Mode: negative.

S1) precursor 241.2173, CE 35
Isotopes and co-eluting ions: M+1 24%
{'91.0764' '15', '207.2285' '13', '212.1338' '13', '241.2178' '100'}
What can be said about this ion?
Ion formula probably C15H29O2-. Elutes at 728 s.

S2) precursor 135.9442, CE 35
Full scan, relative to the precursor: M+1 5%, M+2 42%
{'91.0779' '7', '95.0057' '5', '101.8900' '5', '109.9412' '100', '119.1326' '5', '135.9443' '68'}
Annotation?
Reads as inorganic or metal-containing ion. Confidence 0.65. Elutes at 736 s.

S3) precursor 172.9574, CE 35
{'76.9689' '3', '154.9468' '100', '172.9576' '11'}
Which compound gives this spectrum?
Reads as inorganic or metal-containing ion. Confidence 0.80. Elutes at 738 s.

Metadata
Sample origin: Mus musculus
MS platform: Thermo Q Exactive Orbitrap
Material: primary NK cells from spleen
Treatment: IL-2 and IL-15 stimulation
Dataset: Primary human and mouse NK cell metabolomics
